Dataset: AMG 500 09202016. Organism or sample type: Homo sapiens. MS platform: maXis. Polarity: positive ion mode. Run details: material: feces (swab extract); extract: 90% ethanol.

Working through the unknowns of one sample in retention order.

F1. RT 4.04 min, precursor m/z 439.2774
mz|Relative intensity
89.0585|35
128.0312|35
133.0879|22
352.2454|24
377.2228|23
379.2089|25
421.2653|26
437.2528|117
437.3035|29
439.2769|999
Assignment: Precursor loses H2O to 421.2653. Ion formula probably C21H40N2NaO6+. Another ion of the same compound would help confirm this.

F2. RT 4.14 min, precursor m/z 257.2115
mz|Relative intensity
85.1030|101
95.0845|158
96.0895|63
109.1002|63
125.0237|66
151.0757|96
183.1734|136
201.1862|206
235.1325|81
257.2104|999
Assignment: Fragment formulas: 183.1734 C12H23O+, 109.1002 C8H13+, 95.0845 C7H11+. Likely formula C15H28O3 ([M+H]+, ion C15H29O3+).

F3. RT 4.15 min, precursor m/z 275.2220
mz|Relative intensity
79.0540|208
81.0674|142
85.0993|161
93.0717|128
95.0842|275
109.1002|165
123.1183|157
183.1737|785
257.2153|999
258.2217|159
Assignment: Fragments: 183.1737 C12H23O+, 95.0842 C7H11+. Ion formula C15H31O4+; adduct and structure open.

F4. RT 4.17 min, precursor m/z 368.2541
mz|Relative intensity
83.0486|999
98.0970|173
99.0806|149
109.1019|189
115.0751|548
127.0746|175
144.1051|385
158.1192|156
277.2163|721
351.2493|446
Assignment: Fragment formulas: 277.2163 C18H29O2+, 83.0486 C5H7O+. Likely formula C19H33N3O4 ([M+H]+, ion C19H34N3O4+). Confidence 0.73.

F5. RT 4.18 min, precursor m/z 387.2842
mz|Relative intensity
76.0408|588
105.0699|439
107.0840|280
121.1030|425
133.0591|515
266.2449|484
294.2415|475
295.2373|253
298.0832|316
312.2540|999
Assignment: Fragment formulas: 312.2540 C18H34NO3+, 294.2415 C18H32NO2+, 105.0699 C8H9+. Ion formula probably C20H39N2O5+.

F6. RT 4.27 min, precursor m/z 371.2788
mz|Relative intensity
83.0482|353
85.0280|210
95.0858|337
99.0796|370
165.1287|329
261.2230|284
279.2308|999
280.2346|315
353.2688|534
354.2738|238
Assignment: Precursor loses H2O to 353.2688. Fragments: 353.2688 C21H37O4+, 279.2308 C18H31O2+, 99.0796 C6H11O+, 83.0482 C5H7O+. A weak lead: MG 18:2;O, C21H38O5, [M+H]+. Confidence 0.56.

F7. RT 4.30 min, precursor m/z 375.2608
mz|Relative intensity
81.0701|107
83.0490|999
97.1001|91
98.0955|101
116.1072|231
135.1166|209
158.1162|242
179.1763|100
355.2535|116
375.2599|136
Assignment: Precursor loses HF to 355.2535. Small ions: 135.1166 C10H15+, 116.1072 C6H14NO+, 81.0701 C6H9+. Formula: undetermined. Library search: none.

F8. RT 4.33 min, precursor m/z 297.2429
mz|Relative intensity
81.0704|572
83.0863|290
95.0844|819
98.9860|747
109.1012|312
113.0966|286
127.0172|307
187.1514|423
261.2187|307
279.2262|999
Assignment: Peaks explained: 109.1012 C8H13+, 95.0844 C7H11+, 83.0863 C6H11+, 81.0704 C6H9+. Ion formula probably C18H33O3+. Much of the strong signal is not assigned to this ion.

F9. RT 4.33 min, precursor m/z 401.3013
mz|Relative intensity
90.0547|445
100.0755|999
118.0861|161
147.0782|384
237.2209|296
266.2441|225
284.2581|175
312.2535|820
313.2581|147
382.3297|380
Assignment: Ion formula probably C21H41N2O5+. This scan alone may not settle the call. Confidence 0.82.

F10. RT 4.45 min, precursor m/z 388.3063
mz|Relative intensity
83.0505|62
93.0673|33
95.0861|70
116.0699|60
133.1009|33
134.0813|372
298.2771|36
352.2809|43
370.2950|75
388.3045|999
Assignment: Precursor loses H2O to 370.2950. Peaks explained: 370.2950 C21H40NO4+, 134.0813 C5H12NO3+. Ion formula probably C21H42NO5+. Confidence 0.90.
Chance of each structure for C21H41NO5 [M+H]+: Mycestericin F, CCCCCCC(=O)CCCCCCCCCCC(O)C(N)(CO)C(=O)O, p=0.07; 5-hydroxy-3-[(2-hydroxyacetyl)amino]nonadecanoic acid, CCCCCCCCCCCCCCC(O)CC(CC(=O)O)NC(=O)CO, p=0.04; none of these, p=0.89

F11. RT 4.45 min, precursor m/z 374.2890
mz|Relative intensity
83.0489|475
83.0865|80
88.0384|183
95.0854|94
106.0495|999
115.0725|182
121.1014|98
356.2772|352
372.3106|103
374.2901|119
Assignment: Precursor loses H2O to 356.2772. Peaks explained: 106.0495 C3H8NO3+, 83.0489 C5H7O+. Likely formula C20H39NO5 ([M+H]+, ion C20H40NO5+). Likely class: Carboxylic acids and derivatives. Confidence 0.77.
Chance of each structure for C20H39NO5 [M+H]+: 2-(hexadecoxycarbonylamino)-3-hydroxypropanoic acid, CCCCCCCCCCCCCCCCOC(=O)NC(CO)C(=O)O, p=0.10; CCCCCCCCCCCCCCC(O)CC(=O)NC(CO)C(=O)O (in silico), p=0.10; none of these, p=0.80

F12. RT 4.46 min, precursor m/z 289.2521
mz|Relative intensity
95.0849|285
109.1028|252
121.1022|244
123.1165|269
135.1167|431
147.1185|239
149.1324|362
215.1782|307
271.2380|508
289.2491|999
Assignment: Small ions: 149.1324 C11H17+, 135.1167 C10H15+, 95.0849 C7H11+. Formula: undetermined. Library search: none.

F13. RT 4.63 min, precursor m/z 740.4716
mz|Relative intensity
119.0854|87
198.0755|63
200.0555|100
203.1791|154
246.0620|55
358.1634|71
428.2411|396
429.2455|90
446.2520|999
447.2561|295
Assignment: Small ions: 119.0854 C9H11+. Formula candidates: C43H66NO9+ (97% of fragment height). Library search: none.

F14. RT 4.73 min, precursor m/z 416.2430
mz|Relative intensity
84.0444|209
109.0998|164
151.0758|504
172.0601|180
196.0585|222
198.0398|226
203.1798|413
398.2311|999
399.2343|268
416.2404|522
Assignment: Precursor loses H2O to 398.2311. Main product ions: 398.2311 C24H32NO4+, 203.1798 C15H23+, 198.0398 C8H8NO5+, 151.0758 C9H11O2+. Ion formula probably C24H34NO5+. Confidence 0.77.

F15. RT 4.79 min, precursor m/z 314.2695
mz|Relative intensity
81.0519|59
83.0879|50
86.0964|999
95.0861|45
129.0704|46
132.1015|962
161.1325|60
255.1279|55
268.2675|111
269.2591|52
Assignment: Ion formula probably C18H36NO3+. Another ion of the same compound would help confirm this. Confidence 0.72.

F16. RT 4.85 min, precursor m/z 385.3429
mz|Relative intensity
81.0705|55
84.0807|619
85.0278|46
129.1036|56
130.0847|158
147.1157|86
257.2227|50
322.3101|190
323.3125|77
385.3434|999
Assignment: Peaks explained: 322.3101 C21H40NO+, 147.1157 C11H15+, 84.0807 C5H10N+. [M+H]+ of C22H44N2O3; probably Ornithine-C17:0, CCCCCCCCCCCCCCCCC(=O)NC(CCCN)C(=O)O or a near isomer. Likely class: Carboxylic acids and derivatives. Confidence 0.79.

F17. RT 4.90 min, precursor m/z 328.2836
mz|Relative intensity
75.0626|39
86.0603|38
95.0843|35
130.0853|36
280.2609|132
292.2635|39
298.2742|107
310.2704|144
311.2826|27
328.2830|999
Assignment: Precursor loses CH2O to 298.2742, 2 H2O to 292.2635. Assigned ions: 298.2742 C18H36NO2+, 292.2635 C19H34NO+, 280.2609 C18H34NO+. Ion formula C19H38NO3+; adduct and structure open. Confidence 0.99.

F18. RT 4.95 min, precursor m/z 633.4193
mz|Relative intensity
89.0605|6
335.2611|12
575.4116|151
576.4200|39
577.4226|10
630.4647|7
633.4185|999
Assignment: [M+Na]+ of C31H62O11; probably CCCCCCCCCCCCCOCCOCCOCCOCCOCCOCCOCCOCCOCC(=O)O or a near isomer. Confidence 0.79.
Chance of each structure for C31H62O11 [M+Na]+: CCCCCCCCCCCCCOCCOCCOCCOCCOCCOCCOCCOCCOCC(=O)O, p=0.79; none of these, p=0.21

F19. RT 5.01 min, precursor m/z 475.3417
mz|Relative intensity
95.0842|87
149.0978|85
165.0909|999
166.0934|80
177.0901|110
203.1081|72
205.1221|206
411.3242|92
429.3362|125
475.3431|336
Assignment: Precursor loses CH2O2 to 429.3362. Fragments: 205.1221 C13H17O2+, 165.0909 C10H13O2+. Likely formula C29H46O5 ([M+H]+, ion C29H47O5+). Confidence 0.70.

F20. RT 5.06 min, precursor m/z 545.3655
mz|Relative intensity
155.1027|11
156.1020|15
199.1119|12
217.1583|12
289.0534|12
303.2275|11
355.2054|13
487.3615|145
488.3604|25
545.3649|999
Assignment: Small ions: 156.1020 C8H14NO2+. Formula: undetermined. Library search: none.

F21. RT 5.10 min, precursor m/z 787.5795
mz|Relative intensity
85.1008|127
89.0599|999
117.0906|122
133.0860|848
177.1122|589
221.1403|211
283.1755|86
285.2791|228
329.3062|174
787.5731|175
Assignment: Main product ions: 133.0860 C6H13O3+, 89.0599 C4H9O2+. Likely formula C40H82O14 ([M+H]+, ion C40H83O14+). Likely class: Organooxygen compounds. Confidence 0.78.
Chance of each structure for C40H82O14 [M+H]+: CCCCCCCCCCCCCCOCCOCCOCCOCCOCCOCCOCCOCCOCCOCCOCCOCCOCCO, p=0.18; none of these, p=0.82

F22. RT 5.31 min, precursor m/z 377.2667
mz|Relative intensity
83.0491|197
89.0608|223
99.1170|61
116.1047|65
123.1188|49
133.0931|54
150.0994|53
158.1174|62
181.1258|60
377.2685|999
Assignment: Small ions: 99.1170 C7H15+. Formula: undetermined. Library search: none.

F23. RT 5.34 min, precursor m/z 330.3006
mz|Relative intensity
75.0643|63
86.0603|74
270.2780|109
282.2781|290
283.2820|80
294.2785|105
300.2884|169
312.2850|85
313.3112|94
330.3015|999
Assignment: Precursor loses CH2O to 300.2884, 2 H2O to 294.2785, C2H4O2 to 270.2780. Main product ions: 300.2884 C18H38NO2+, 294.2785 C19H36NO+, 282.2781 C18H36NO+, 270.2780 C17H36NO+, 86.0603 C4H8NO+. Ion formula probably C19H40NO3+. Confidence 0.86.

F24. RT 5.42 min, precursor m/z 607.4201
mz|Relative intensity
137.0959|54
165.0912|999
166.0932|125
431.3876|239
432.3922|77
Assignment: Precursor loses C6H8O6 to 431.3876. Fragments: 431.3876 C29H51O2+, 165.0912 C10H13O2+. Likely formula C35H58O8 ([M+H]+, ion C35H59O8+). Likely class: Prenol lipids. Confidence 0.80.
Chance of each structure for C35H58O8 [M+H]+: Cc1c(C)c2c(c(C)c1OC1OC(C(=O)O)C(O)C(O)C1O)CCC(C)(CCCC(C)CCCC(C)CCCC(C)C)O2 (in silico), p=0.20; none of these, p=0.80

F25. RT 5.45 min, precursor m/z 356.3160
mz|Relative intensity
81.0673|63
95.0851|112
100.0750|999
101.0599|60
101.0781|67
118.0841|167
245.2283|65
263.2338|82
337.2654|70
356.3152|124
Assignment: Fragments: 101.0599 C5H9O2+, 100.0750 C5H10NO+, 95.0851 C7H11+. Likely formula C21H41NO3 ([M+H]+, ion C21H42NO3+). Confidence 0.90.

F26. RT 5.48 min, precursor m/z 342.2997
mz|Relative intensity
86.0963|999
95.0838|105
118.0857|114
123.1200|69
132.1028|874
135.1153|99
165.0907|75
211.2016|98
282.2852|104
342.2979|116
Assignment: [M+H]+ of C20H39NO3; a weak lead is Leu-C14:0, CCCCCCCCCCCCCC(=O)NC(CC(C)C)C(=O)O or something close to it. This scan alone may not settle the call. Confidence 0.69.
Chance of each structure for C20H39NO3 [M+H]+: Leu-C14:0, CCCCCCCCCCCCCC(=O)NC(CC(C)C)C(=O)O, p=0.10; 3-methyl-2-(tetradecanoylamino)pentanoic acid, CCCCCCCCCCCCCC(=O)NC(C(=O)O)C(C)CC, p=0.07; 2-(tetradecanoylamino)hexanoic acid, CCCCCCCCCCCCCC(=O)NC(CCCC)C(=O)O, p=0.04; none of these, p=0.79

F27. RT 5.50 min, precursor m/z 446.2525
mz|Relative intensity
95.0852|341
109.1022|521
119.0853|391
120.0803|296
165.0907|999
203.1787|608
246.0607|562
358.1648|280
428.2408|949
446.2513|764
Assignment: Precursor loses H2O to 428.2408. Assigned ions: 428.2408 C25H34NO5+, 203.1787 C15H23+, 165.0907 C10H13O2+, 119.0853 C9H11+. Likely CC=C(C)C1C=CC2CC(C)CC(C)C2C1C(O)=C1C(=O)NC(CC(C)(O)C(=O)O)C1=O (C25H35NO6, [M+H]+). Confidence 0.79.
Chance of each structure for C25H35NO6 [M+H]+: CC=C(C)C1C=CC2CC(C)CC(C)C2C1C(O)=C1C(=O)NC(CC(C)(O)C(=O)O)C1=O, p=0.79; CC=C(C)C=CC=CCC(C)CC(C)C=CC(O)=C1C(=O)NC(CC(C)(O)C(=O)O)C1=O, p=0.13; none of these, p=0.08

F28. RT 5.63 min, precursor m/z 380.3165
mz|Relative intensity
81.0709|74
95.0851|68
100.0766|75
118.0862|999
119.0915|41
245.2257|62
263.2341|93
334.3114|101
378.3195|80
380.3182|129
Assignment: Precursor loses CH2O2 to 334.3114. Fragment formulas: 334.3114 C22H40NO+, 118.0862 C5H12NO2+. Likely formula C23H41NO3 ([M+H]+, ion C23H42NO3+). Likely class: Carboxylic acids and derivatives. Confidence 0.94.

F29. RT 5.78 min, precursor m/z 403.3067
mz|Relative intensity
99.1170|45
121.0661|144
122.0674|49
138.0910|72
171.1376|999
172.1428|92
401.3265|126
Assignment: Formula candidates: C23H39N4O2+ (51% of fragment height). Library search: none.

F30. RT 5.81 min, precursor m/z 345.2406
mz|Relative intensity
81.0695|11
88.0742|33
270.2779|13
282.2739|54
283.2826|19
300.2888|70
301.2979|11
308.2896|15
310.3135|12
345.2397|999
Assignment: Small ions: 81.0695 C6H9+. Formula: undetermined. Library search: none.
